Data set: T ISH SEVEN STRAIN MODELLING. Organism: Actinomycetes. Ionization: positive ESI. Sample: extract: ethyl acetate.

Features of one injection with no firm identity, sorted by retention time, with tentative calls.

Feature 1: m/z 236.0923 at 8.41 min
125.9819|3.9
172.1350|3.6
179.1084|11.3
180.1115|34.3
200.0735|3.9
202.0200|4.4
206.1105|4.2
211.9672|3.6
213.0800|17.2
218.0816|100.0 C12H12NO3+ loss of H2O
Assignment: Best ion formula, uncertain: C12H14NO4+.

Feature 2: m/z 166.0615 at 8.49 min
121.0397|18.1 C6H5N2O+ loss of CH3NO
121.0649|100.0
122.0236|11.1 C6H4NO2+ loss of CH4N2
148.0506|3.5
149.0349|79.6 C7H5N2O2+ loss of NH3
Assignment: Ion C7H8N3O2+, likely [M+H]+ of C7H7N3O2; structure open.

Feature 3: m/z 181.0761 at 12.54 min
122.0965|35.0
138.9867|15.2
139.1231|17.0
146.1133|6.9
154.0654|100.0 C11H8N+ loss of HCN
157.9936|7.8
168.0572|6.0
Assignment: Ion C12H9N2+, likely [M+H]+ of C12H8N2; structure open.
Candidates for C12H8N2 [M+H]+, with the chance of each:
1,10-Phenanthroline, c1cnc2c(c1)ccc1cccnc12 (0.47)
none of these (0.53)

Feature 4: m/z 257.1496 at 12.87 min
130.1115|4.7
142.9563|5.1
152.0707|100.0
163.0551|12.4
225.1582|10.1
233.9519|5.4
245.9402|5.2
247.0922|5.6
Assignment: Candidate ion formulas, none certain: C12H21N2O4+ 0.32. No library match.

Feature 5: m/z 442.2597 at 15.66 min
286.1434|4.2 C17H20NO3+
318.1707|8.2 C18H24NO4+
322.1796|5.0 C21H24NO2+
340.1920|13.8 C21H26NO3+
374.2107|7.0 C25H28NO2+ loss of CH8O3
392.2230|36.6 C25H30NO3+ loss of CH6O2
396.2538|3.5
406.2393|7.0 C26H32NO3+ loss of 2 H2O
410.2334|100.0 C25H32NO4+ loss of CH4O
424.2492|37.7 C26H34NO4+ loss of H2O
Assignment: Ion C26H36NO5+, likely [M+H]+ of C26H35NO5; structure open.
Candidates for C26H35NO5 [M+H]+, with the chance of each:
Pyristriatin B, COC1OC2c3c(cnc(C(=O)CO)c31)CC(O)C1C3=C(C(C)C)CCC3(C)CCC21C (0.29)
none of these (0.71)

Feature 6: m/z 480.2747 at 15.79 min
190.1220|9.0 C12H16NO+
295.1682|8.8 C20H23O2+
312.1953|21.2 C20H26NO2+
322.1806|6.3 C21H24NO2+
340.1896|9.0 C21H26NO3+
356.1843|14.6 C21H26NO4+
388.2104|15.0 C22H30NO5+ loss of C7H8
400.2089|5.1 C23H30NO5+ loss of C6H8
444.2522|6.5 C29H34NO3+ loss of 2 H2O
462.2626|100.0 C29H36NO4+ loss of H2O
Assignment: Ion C29H38NO5+, likely [M+H]+ of C29H37NO5; structure open.

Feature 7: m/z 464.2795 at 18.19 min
281.1894|7.2 C20H25O+
299.1994|5.0 C20H27O2+
312.1960|5.1 C20H26NO2+
314.2112|5.1 C20H28NO2+
316.2263|8.2 C20H30NO2+
322.1793|15.4 C21H24NO2+
340.1900|100.0 C21H26NO3+
428.2567|7.1 C29H34NO2+ loss of 2 H2O
436.2839|8.2 C28H38NO3+ loss of CO
446.2679|49.3 C29H36NO3+ loss of H2O
Assignment: Ion C29H38NO4+, likely [M+H]+ of C29H37NO4; structure open.

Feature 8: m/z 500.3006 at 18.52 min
361.2256|4.4
372.1812|12.5 C21H26NO5+
390.1918|100.0 C21H28NO6+
390.2550|3.1
446.2706|2.3
464.2808|4.5 C29H38NO4+ loss of 2 H2O
482.2913|11.6 C29H40NO5+ loss of H2O
Assignment: Best ion formula, uncertain: C29H42NO6+. Another ion of the same compound would help confirm this.

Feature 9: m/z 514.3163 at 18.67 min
208.1692|53.2 C13H22NO+
226.1794|13.0 C13H24NO2+
288.1954|23.3 C18H26NO2+
344.2216|12.7 C21H30NO3+
358.2369|88.6 C22H32NO3+
376.2474|100.0 C22H34NO4+
446.2672|12.1 C29H36NO3+ loss of CH8O3
464.2780|26.1 C29H38NO4+ loss of CH6O2
482.2891|50.0 C29H40NO5+ loss of CH4O
496.3091|14.6
Assignment: Ion C30H44NO6+, likely [M+H]+ of C30H43NO6; structure open.

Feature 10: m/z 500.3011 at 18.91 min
194.1538|18.2 C12H20NO+
354.1706|4.9 C21H24NO4+
361.2196|2.9
372.1806|12.0 C21H26NO5+
390.1906|100.0 C21H28NO6+
390.2328|3.8
440.2777|5.3 C27H38NO4+ loss of C2H4O2
446.2686|6.5 C29H36NO3+ loss of 3 H2O
464.2795|14.8 C29H38NO4+ loss of 2 H2O
482.2897|60.3 C29H40NO5+ loss of H2O
Assignment: Best ion formula, uncertain: C29H42NO6+. Another ion of the same compound would help confirm this.

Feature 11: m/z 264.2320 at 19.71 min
148.9790|7.4
191.1445|5.4
206.1905|19.6 C14H24N+ loss of C3H6O
219.1741|100.0 C15H23O+ loss of C2H7N
221.0845|7.0
223.1313|6.5
241.1124|22.6
Assignment: Ion C17H30NO+, likely [M+H]+ of C17H29NO; structure open.
Candidates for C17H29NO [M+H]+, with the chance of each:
CN(C)Cc1cc(C(C)(C)C)c(O)c(C(C)(C)C)c1 (0.10)
none of these (0.90)

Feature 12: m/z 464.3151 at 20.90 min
228.1747|12.1 C16H22N+
286.1813|6.8 C18H24NO2+
286.2142|4.2 C19H28NO+
340.1914|2.4
414.2791|6.3 C29H36NO+ loss of CH6O2
432.2899|100.0 C29H38NO2+ loss of CH4O
432.3311|2.9
434.3053|19.0 C29H40NO2+ loss of CH2O
446.2585|7.0
446.3076|4.8 C30H40NO2+ loss of H2O
Assignment: Ion C30H42NO3+, likely [M+H]+ of C30H41NO3; structure open.

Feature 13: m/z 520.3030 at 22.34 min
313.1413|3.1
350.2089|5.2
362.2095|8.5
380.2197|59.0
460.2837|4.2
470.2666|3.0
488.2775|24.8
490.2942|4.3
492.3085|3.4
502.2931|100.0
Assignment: Losses from the precursor: H2O to 502.2931, CH4O to 488.2775. Candidate ion formulas, none certain: C32H42NO5+ 0.56; C30H43NNaO5+ 0.28. Assuming C32H42NO5+: assigned ions: 502.2931 C32H40NO4+, 490.2942 C31H40NO4+, 488.2775 C31H38NO4+, 460.2837 C30H38NO3+, 380.2197 C24H30NO3+, 362.2095 C24H28NO2+, 350.2089 C23H28NO2+. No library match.

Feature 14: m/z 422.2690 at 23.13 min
239.1793|9.3 C18H23+
246.2215|9.2 C17H28N+
274.2165|27.9 C18H28NO+
298.1798|9.2 C19H24NO2+
322.1802|9.5 C21H24NO2+
340.1905|67.3 C21H26NO3+ loss of C6H10
376.2633|12.7 C26H34NO+ loss of CH2O2
386.2476|15.6 C27H32NO+ loss of 2 H2O
394.2738|32.4 C26H36NO2+ loss of CO
404.2580|100.0 C27H34NO2+ loss of H2O
Assignment: Ion C27H36NO3+, likely [M+H]+ of C27H35NO3; structure open.

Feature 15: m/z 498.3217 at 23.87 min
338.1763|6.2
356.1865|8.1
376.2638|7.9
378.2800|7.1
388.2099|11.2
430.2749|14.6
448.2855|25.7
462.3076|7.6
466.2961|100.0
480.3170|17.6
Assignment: Losses from the precursor: CH4O to 466.2961. Candidate ion formulas, none certain: C30H44NO5+ 0.53; C27H48NO5S+ 0.14. Assuming C30H44NO5+: fragment formulas: 466.2961 C29H40NO4+, 448.2855 C29H38NO3+, 430.2749 C29H36NO2+, 388.2099 C22H30NO5+, 378.2800 C26H36NO+, 376.2638 C26H34NO+, 356.1865 C21H26NO4+, 338.1763 C21H24NO3+. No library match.

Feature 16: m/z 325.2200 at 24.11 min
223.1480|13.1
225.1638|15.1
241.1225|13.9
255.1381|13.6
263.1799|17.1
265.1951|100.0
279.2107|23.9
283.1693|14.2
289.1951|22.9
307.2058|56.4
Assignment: No formula scored well. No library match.

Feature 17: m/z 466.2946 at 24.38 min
206.1539|15.9 C13H20NO+
288.1957|11.7 C18H26NO2+
312.1977|6.9
356.1876|25.3 C21H26NO4+
356.2243|15.5
396.2166|16.3 C24H30NO4+ loss of C5H10
422.2682|17.3 C27H36NO3+ loss of C2H4O
430.2740|18.1 C29H36NO2+ loss of 2 H2O
438.3009|6.8 C28H40NO3+ loss of CO
448.2844|100.0 C29H38NO3+ loss of H2O
Assignment: Ion C29H40NO4+, likely [M+H]+ of C29H39NO4; structure open.

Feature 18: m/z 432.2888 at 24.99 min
310.2152|8.8 C21H28NO+
322.1808|24.6 C21H24NO2+
324.1960|8.0 C21H26NO2+
338.2120|8.7 C22H28NO2+ loss of C7H10
362.2117|20.8 C24H28NO2+ loss of C5H10
376.2279|6.9 C25H30NO2+ loss of C4H8
388.2632|8.6 C27H34NO+ loss of C2H4O
404.2945|31.7 C28H38NO+ loss of CO
414.2786|100.0 C29H36NO+ loss of H2O
415.2622|7.3 C29H35O2+ loss of NH3
Assignment: Best ion formula, uncertain: C29H38NO2+.

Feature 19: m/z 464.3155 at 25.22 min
197.1326|7.2 C15H17+
225.1643|6.3 C17H21+
265.1956|6.4 C20H25+
279.2110|11.4 C21H27+
281.2266|100.0 C21H29+
296.2378|8.6 C21H30N+
304.1912|11.5 C18H26NO3+
414.2799|12.2 C29H36NO+ loss of CH6O2
432.2899|33.0 C29H38NO2+ loss of CH4O
446.3085|16.0
Assignment: Best ion formula, uncertain: C30H42NO3+.

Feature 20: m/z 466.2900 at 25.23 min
320.1648|16.4 C21H22NO2+
338.1754|15.3 C21H24NO3+
356.1854|44.5 C21H26NO4+
376.2633|33.7 C26H34NO+ loss of C3H6O3
378.2786|33.2 C26H36NO+ loss of C3H4O3
388.2636|6.6 C27H34NO+ loss of C2H6O3
396.2165|10.1 C24H30NO4+ loss of C5H10
406.2735|12.0 C27H36NO2+ loss of C2H4O2
430.2737|79.2 C29H36NO2+ loss of 2 H2O
448.2840|100.0 C29H38NO3+ loss of H2O
Assignment: Ion C29H40NO4+, likely [M+H]+ of C29H39NO4; structure open.

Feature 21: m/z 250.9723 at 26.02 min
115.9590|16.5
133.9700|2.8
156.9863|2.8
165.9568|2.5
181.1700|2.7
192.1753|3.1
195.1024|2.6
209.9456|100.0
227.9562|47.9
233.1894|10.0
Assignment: Likely inorganic or metal-containing ion.

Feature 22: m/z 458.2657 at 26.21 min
294.1819|9.5 C18H25NNaO+
320.1985|12.0
322.2138|21.3
346.2124|8.6 C22H29NNaO+
366.2032|28.1
378.2031|79.5
388.2236|25.9
414.2376|25.3 C26H33NNaO2+ loss of C2H4O
430.2713|26.6 C27H37NNaO2+ loss of CO
440.2549|100.0 C28H35NNaO2+ loss of H2O
Assignment: Best ion formula, uncertain: C28H37NNaO3+. Another ion of the same compound would help confirm this.

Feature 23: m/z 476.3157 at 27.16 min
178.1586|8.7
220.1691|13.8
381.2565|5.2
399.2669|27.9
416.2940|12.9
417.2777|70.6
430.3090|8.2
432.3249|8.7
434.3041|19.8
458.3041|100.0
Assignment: Losses from the precursor: H2O to 458.3041, C2H2O to 434.3041, C2H4O2 to 416.2940. Candidate ion formulas, none certain: C31H42NO3+ 0.68; C24H47NO6P+ 0.30. If right, neutral C31H41NO3, [M+H]+. Assuming C31H42NO3+: fragment formulas: 458.3041 C31H40NO2+, 434.3041 C29H40NO2+, 432.3249 C30H42NO+, 430.3090 C30H40NO+, 417.2777 C29H37O2+, 416.2940 C29H38NO+, 399.2669 C29H35O+, 381.2565 C29H33+, 220.1691 C14H22NO+, 178.1586 C12H20N+. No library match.

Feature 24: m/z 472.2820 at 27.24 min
322.2136|8.4
334.1777|29.9
348.1946|5.3
362.2079|8.6
363.2168|19.7
380.2205|8.5
392.2198|15.9
428.2529|9.6 C27H35NNaO2+ loss of C2H4O
444.2875|11.1 C28H39NNaO2+ loss of CO
454.2710|100.0 C29H37NNaO2+ loss of H2O
Assignment: Ion C29H39NNaO3+, likely [M+Na]+ of C29H39NO3; structure open. Another ion of the same compound would help confirm this.

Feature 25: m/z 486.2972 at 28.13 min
336.2296|9.4
350.2087|3.0
394.2353|10.7
402.2394|2.9
406.2349|23.2
442.2694|9.4
444.3753|3.5
458.3033|10.2 C29H41NNaO2+ loss of CO
462.3873|4.2
468.2868|100.0 C30H39NNaO2+ loss of H2O
Assignment: Ion C30H41NNaO3+, likely [M+Na]+ of C30H41NO3; structure open. Another ion of the same compound would help confirm this.

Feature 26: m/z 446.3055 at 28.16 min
281.2263|100.0 C21H29+
298.2529|38.9 C21H32N+
300.1963|11.4 C19H26NO2+
322.1805|17.1 C21H24NO2+
334.2163|15.4 C23H28NO+
350.2473|10.2 C24H32NO+ loss of C6H8O
362.2115|36.8 C24H28NO2+ loss of C6H12
402.2787|10.5 C28H36NO+ loss of C2H4O
418.3106|43.8 C29H40NO+ loss of CO
428.2946|77.6 C30H38NO+ loss of H2O
Assignment: Best ion formula, uncertain: C30H40NO2+.

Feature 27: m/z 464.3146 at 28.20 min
281.2266|10.9 C21H29+
299.2370|10.7 C21H31O+
316.2634|28.2 C21H34NO+
340.1908|50.6 C21H26NO3+
340.2270|10.8 C22H30NO2+
380.2219|12.0 C24H30NO3+ loss of C6H12
418.3106|12.7 C29H40NO+ loss of CH2O2
428.2948|15.7 C30H38NO+ loss of 2 H2O
436.3209|31.0 C29H42NO2+ loss of CO
446.3052|100.0 C30H40NO2+ loss of H2O
Assignment: Ion C30H42NO3+, likely [M+H]+ of C30H41NO3; structure open.

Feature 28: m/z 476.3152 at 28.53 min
311.2370|12.6 C22H31O+
312.1957|44.5 C20H26NO2+
328.2635|14.9 C22H34NO+
338.2117|13.1 C22H28NO2+
340.1906|55.8 C21H26NO3+
352.2272|25.8 C23H30NO2+
362.2110|13.1 C24H28NO2+
380.2214|81.1 C24H30NO3+ loss of C7H12
448.3208|57.2 C30H42NO2+ loss of CO
458.3051|100.0 C31H40NO2+ loss of H2O
Assignment: Ion C31H42NO3+, likely [M+H]+ of C31H41NO3; structure open.

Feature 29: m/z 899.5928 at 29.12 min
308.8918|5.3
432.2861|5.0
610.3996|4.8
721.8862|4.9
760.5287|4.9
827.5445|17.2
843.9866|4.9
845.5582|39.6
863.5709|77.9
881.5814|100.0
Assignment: Losses from the precursor: H2O to 881.5814, 2 H2O to 863.5709, 3 H2O to 845.5582. No formula scored well. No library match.

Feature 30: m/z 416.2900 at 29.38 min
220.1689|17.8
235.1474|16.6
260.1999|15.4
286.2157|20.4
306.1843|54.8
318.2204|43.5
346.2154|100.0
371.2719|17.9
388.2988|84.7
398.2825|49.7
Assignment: Candidate ion formulas, none certain: C22H43NO4P+ 0.16. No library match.

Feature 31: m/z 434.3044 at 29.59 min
306.1840|6.3 C21H24NO+
324.1949|29.9 C21H26NO2+
336.2311|11.2 C23H30NO+ loss of C6H10O
338.2464|6.1 C23H32NO+ loss of C6H8O
346.2155|4.9 C24H28NO+ loss of C5H12O
364.2258|21.4 C24H30NO2+ loss of C5H10
364.2624|5.0 C25H34NO+ loss of C4H6O
390.2775|4.6 C27H36NO+ loss of C2H4O
406.3088|16.2 C28H40NO+ loss of CO
416.2930|100.0 C29H38NO+ loss of H2O
Assignment: Ion C29H40NO2+, likely [M+H]+ of C29H39NO2; structure open.

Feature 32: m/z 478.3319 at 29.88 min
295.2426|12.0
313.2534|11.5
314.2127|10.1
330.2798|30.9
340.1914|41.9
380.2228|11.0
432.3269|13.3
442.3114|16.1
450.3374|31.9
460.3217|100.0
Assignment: Losses from the precursor: H2O to 460.3217, CO to 450.3374, 2 H2O to 442.3114, CH2O2 to 432.3269. Candidate ion formulas, none certain: C31H44NO3+ 0.88; C28H48NO3S+ 0.12. Assuming C31H44NO3+: peaks explained: 460.3217 C31H42NO2+, 450.3374 C30H44NO2+, 442.3114 C31H40NO+, 432.3269 C30H42NO+, 380.2228 C24H30NO3+, 340.1914 C21H26NO3+, 330.2798 C22H36NO+, 314.2127 C20H28NO2+, 313.2534 C22H33O+, 295.2426 C22H31+. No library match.

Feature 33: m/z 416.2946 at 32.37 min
235.1474|21.3 C18H19+
244.1689|20.4 C16H22NO+
251.1788|13.0 C19H23+
263.1422|26.4 C19H19O+
306.1844|58.0 C21H24NO+
310.2156|13.2 C21H28NO+
346.2154|100.0 C24H28NO+ loss of C5H10
362.2467|35.4 C25H32NO+ loss of C4H6
371.2720|13.5 C28H35+ loss of CH3NO
388.2989|29.1 C28H38N+ loss of CO
Assignment: Best ion formula, uncertain: C29H38NO+.

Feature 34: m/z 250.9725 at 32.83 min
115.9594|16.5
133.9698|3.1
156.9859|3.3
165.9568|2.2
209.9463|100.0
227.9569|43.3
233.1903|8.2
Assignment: Likely inorganic or metal-containing ion.
